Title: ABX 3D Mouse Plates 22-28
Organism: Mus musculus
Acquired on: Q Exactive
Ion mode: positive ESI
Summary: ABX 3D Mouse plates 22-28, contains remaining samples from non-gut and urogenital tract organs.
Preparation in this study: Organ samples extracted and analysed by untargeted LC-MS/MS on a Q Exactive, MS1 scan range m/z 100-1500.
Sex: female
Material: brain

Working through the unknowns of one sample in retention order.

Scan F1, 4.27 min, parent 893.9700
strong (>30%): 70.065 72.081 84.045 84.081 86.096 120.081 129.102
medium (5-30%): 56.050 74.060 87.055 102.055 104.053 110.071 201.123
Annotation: Low-mass fragments fit 129.102 C6H13N2O+, 120.081 C8H10N+, 110.071 C5H8N3+, 102.055 C4H8NO2+, 87.055 C3H7N2O+, 86.096 C5H12N+, 84.081 C5H10N+, 84.045 C4H6NO+, 74.060 C3H8NO+, 72.081 C4H10N+, 70.065 C4H8N+, 56.050 C3H6N+. Possible markers: 120.081 (phenylalanine immonium), 110.071 (histidine immonium), 86.096 (leucine or isoleucine immonium).

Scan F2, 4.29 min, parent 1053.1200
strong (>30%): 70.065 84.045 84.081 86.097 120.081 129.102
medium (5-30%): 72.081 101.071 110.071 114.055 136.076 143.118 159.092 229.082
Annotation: Low-mass fragments fit 159.092 C10H11N2+, 143.118 C7H15N2O+, 136.076 C8H10NO+, 129.102 C6H13N2O+, 120.081 C8H10N+, 114.055 C5H8NO2+, 110.071 C5H8N3+, 101.071 C4H9N2O+, 86.097 C5H12N+, 84.081 C5H10N+, 84.045 C4H6NO+, 72.081 C4H10N+, 70.065 C4H8N+. Possible markers: 159.092 (tryptophan immonium), 120.081 (phenylalanine immonium), 110.071 (histidine immonium).

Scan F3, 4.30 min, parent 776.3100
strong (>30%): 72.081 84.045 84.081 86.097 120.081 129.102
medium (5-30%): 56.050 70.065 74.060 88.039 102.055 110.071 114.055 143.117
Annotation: Low-mass fragments fit 129.102 C6H13N2O+, 120.081 C8H10N+, 114.055 C5H8NO2+, 110.071 C5H8N3+, 102.055 C4H8NO2+, 88.039 C3H6NO2+, 86.097 C5H12N+, 84.081 C5H10N+, 84.045 C4H6NO+, 74.060 C3H8NO+, 72.081 C4H10N+, 70.065 C4H8N+, 56.050 C3H6N+. Possible markers: 120.081 (phenylalanine immonium), 110.071 (histidine immonium), 86.097 (leucine or isoleucine immonium).

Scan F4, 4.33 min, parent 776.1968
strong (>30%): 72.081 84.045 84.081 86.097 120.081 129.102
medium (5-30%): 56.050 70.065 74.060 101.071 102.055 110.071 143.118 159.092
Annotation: Low-mass fragments fit 159.092 C10H11N2+, 143.118 C7H15N2O+, 129.102 C6H13N2O+, 120.081 C8H10N+, 110.071 C5H8N3+, 102.055 C4H8NO2+, 101.071 C4H9N2O+, 86.097 C5H12N+, 84.081 C5H10N+, 84.045 C4H6NO+, 74.060 C3H8NO+, 72.081 C4H10N+, 70.065 C4H8N+, 56.050 C3H6N+. Possible markers: 120.081 (phenylalanine immonium), 110.071 (histidine immonium), 86.097 (leucine or isoleucine immonium).

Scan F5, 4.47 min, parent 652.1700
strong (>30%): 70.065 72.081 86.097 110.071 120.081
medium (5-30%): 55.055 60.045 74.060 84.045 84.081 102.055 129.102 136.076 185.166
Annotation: Low-mass fragments fit 136.076 C8H10NO+, 129.102 C6H13N2O+, 120.081 C8H10N+, 110.071 C5H8N3+, 102.055 C4H8NO2+, 86.097 C5H12N+, 84.081 C5H10N+, 84.045 C4H6NO+, 74.060 C3H8NO+, 72.081 C4H10N+, 70.065 C4H8N+, 60.045 C2H6NO+, 55.055 C4H7+. Possible markers: 120.081 (phenylalanine immonium), 110.071 (histidine immonium), 86.097 (leucine or isoleucine immonium).

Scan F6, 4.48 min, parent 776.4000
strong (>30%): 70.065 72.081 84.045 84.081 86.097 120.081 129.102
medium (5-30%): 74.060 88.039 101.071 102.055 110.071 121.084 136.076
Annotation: Low-mass fragments fit 136.076 C8H10NO+, 129.102 C6H13N2O+, 120.081 C8H10N+, 110.071 C5H8N3+, 102.055 C4H8NO2+, 101.071 C4H9N2O+, 88.039 C3H6NO2+, 86.097 C5H12N+, 84.081 C5H10N+, 84.045 C4H6NO+, 74.060 C3H8NO+, 72.081 C4H10N+, 70.065 C4H8N+. Possible markers: 136.076 (tyrosine immonium), 120.081 (phenylalanine immonium), 110.071 (histidine immonium).

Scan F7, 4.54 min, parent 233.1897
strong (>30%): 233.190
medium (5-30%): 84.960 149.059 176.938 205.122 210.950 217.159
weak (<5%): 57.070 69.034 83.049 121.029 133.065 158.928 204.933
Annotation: Ion formula probably C16H25O+. This spectrum alone may not be enough to confirm it.

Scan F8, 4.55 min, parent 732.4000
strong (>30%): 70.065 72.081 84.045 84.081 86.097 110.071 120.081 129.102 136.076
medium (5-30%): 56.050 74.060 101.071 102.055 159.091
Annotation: Ion formula probably C34H54N9O9+. Confidence 0.59.
Annotated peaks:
  56.050 C3H6N+
  70.065 C4H8N+
  72.081 C4H10N+
  74.060 C3H8NO+
  84.045 C4H6NO+
  84.081 C5H10N+
  86.097 C5H12N+
  101.071 C4H9N2O+
  102.055 C4H8NO2+
  110.071 C5H8N3+
  120.081 C8H10N+
  129.102 C6H13N2O+
  136.076 C8H10NO+
  159.091 C10H11N2+

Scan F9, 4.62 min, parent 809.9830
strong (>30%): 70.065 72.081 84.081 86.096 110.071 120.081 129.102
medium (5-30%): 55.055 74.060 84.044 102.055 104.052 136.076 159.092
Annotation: Low-mass fragments fit 159.092 C10H11N2+, 136.076 C8H10NO+, 129.102 C6H13N2O+, 120.081 C8H10N+, 110.071 C5H8N3+, 102.055 C4H8NO2+, 86.096 C5H12N+, 84.081 C5H10N+, 84.044 C4H6NO+, 74.060 C3H8NO+, 72.081 C4H10N+, 70.065 C4H8N+, 55.055 C4H7+. Possible markers: 136.076 (tyrosine immonium), 120.081 (phenylalanine immonium), 110.071 (histidine immonium).

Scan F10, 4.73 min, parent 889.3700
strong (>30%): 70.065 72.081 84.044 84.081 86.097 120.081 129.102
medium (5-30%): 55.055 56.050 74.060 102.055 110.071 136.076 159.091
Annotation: Low-mass fragments fit 159.091 C10H11N2+, 136.076 C8H10NO+, 129.102 C6H13N2O+, 120.081 C8H10N+, 110.071 C5H8N3+, 102.055 C4H8NO2+, 86.097 C5H12N+, 84.081 C5H10N+, 84.044 C4H6NO+, 74.060 C3H8NO+, 72.081 C4H10N+, 70.065 C4H8N+, 56.050 C3H6N+, 55.055 C4H7+. Possible markers: 136.076 (tyrosine immonium), 120.081 (phenylalanine immonium), 110.071 (histidine immonium).

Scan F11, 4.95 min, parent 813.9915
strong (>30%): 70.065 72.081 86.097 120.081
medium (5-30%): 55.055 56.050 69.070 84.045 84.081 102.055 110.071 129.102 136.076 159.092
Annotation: Low-mass fragments fit 159.092 C10H11N2+, 136.076 C8H10NO+, 129.102 C6H13N2O+, 120.081 C8H10N+, 110.071 C5H8N3+, 102.055 C4H8NO2+, 86.097 C5H12N+, 84.081 C5H10N+, 84.045 C4H6NO+, 72.081 C4H10N+, 70.065 C4H8N+, 69.070 C5H9+, 56.050 C3H6N+, 55.055 C4H7+. Possible markers: 120.081 (phenylalanine immonium), 86.097 (leucine or isoleucine immonium), 84.081 (lysine or pipecolate immonium).

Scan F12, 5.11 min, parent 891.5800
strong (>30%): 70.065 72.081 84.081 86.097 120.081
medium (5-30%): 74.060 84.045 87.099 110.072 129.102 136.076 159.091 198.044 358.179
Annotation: Low-mass fragments fit 136.076 C8H10NO+, 129.102 C6H13N2O+, 120.081 C8H10N+, 86.097 C5H12N+, 84.081 C5H10N+, 84.045 C4H6NO+, 74.060 C3H8NO+, 72.081 C4H10N+, 70.065 C4H8N+. Possible markers: 120.081 (phenylalanine immonium), 86.097 (leucine or isoleucine immonium), 84.081 (lysine or pipecolate immonium).

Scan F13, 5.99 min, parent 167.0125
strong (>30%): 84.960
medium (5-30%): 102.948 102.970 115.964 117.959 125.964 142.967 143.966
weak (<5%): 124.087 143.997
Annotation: Likely inorganic or metal-containing ion. Confidence 0.80.

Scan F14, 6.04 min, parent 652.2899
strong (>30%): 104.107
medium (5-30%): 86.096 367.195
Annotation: Low-mass fragments fit 104.107 C5H14NO+, 86.096 C5H12N+. Possible markers: 104.107 (choline).

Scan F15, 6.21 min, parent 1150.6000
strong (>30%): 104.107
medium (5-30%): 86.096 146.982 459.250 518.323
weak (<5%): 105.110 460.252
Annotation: Low-mass fragments fit 104.107 C5H14NO+, 86.096 C5H12N+. Possible markers: 104.107 (choline), 86.096 (leucine or isoleucine immonium).

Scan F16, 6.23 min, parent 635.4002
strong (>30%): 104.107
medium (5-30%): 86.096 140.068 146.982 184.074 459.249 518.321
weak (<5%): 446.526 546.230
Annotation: Low-mass fragments fit 104.107 C5H14NO+, 86.096 C5H12N+. Possible markers: 104.107 (choline).

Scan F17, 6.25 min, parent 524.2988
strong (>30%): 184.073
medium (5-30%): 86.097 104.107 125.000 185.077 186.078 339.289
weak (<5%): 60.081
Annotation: Tentatively the lipid PC 16:1;O (C24H46NO9P, [M+H]+). Confidence 0.69.
Annotated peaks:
  60.081 C3H10N+
  86.097 C5H12N+
  104.107 C5H14NO+
  125.000 C2H6O4P+
  184.073 C5H15NO4P+
  339.289 C21H39O3+

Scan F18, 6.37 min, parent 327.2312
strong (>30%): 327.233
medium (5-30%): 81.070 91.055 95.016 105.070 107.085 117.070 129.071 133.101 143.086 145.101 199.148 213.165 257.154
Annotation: Tentatively the lipid FA 22:7 (C22H30O2, [M+H]+). Confidence 0.68.
Annotated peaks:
  81.070 C6H9+
  91.055 C7H7+
  105.070 C8H9+
  107.085 C8H11+
  117.070 C9H9+
  129.071 C10H9+
  133.101 C10H13+
  143.086 C11H11+
  145.101 C11H13+
  199.148 C15H19+
  213.165 C16H21+
  257.154 C17H21O2+ loss of C5H10
  327.233 C22H31O2+ (precursor)

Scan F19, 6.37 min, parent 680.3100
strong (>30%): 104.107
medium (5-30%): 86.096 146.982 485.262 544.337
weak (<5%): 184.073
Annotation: Low-mass fragments fit 104.107 C5H14NO+, 86.096 C5H12N+. Possible markers: 104.107 (choline).

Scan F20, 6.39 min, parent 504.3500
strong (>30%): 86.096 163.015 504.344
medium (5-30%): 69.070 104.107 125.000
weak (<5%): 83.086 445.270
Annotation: Candidate ion formulas, none certain: C24H51NNaO8+ (83% of fragment height). Low-mass fragments fit 104.107 C5H14NO+, 86.096 C5H12N+, 69.070 C5H9+. Possible markers: 86.096 (leucine or isoleucine immonium).

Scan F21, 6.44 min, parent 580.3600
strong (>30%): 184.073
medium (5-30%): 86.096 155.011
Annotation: C28H55NO9P+; most likely C28H54NO9P as [M+H]+. No structure assigned. Confidence 0.91.
Annotated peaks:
  86.096 C5H12N+
  155.011 C3H8O5P+
  184.073 C5H15NO4P+

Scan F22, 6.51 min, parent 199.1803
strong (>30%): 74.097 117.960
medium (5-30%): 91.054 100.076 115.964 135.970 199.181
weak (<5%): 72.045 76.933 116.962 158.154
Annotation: C11H23N2O+; most likely C11H22N2O as [M+H]+. No structure assigned. Confidence 0.77.
Annotated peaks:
  72.045 C3H6NO+
  74.097 C4H12N+
  91.054 C7H7+
  100.076 C5H10NO+ loss of C6H13N
  158.154 C9H20NO+ loss of C2H3N
  199.181 C11H23N2O+ (precursor)
Possible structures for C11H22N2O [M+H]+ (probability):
  0.49 3-cyclohexyl-1,1-diethylurea, CCN(CC)C(=O)NC1CCCCC1
  0.51 not listed

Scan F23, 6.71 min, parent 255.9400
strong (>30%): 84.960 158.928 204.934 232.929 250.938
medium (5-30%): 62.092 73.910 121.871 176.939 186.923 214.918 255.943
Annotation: Likely inorganic or metal-containing ion. Confidence 0.80.

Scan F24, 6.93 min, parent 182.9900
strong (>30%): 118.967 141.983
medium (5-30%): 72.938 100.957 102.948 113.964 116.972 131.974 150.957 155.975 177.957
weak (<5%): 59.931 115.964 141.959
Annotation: Likely inorganic or metal-containing ion. Confidence 0.80.

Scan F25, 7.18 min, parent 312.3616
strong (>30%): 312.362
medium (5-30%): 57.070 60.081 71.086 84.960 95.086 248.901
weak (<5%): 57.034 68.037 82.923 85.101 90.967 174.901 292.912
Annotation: Low-mass fragments fit 95.086 C7H11+, 85.101 C6H13+, 71.086 C5H11+, 60.081 C3H10N+, 57.070 C4H9+, 57.034 C3H5O+.

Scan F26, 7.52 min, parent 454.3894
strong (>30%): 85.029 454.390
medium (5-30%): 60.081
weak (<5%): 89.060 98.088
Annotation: Composition C27H52NO4+; not identified further. This scan alone may not settle the call. Confidence 0.98.
Annotated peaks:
  60.081 C3H10N+
  85.029 C4H5O2+
  454.390 C27H52NO4+ (precursor)

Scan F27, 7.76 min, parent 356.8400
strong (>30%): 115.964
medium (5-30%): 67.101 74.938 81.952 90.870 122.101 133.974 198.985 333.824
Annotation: Likely inorganic or metal-containing ion. Confidence 0.80.

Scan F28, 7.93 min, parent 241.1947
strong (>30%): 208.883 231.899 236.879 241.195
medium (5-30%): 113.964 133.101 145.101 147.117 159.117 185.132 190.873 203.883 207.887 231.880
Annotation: Ion formula probably C18H25+. Another ion of the same compound would help confirm this. Much of the strong signal is not assigned to this ion.

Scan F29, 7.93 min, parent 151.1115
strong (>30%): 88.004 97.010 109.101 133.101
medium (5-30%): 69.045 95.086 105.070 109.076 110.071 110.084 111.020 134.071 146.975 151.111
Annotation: C10H15O+; most likely C10H14O as [M+H]+. No structure assigned.
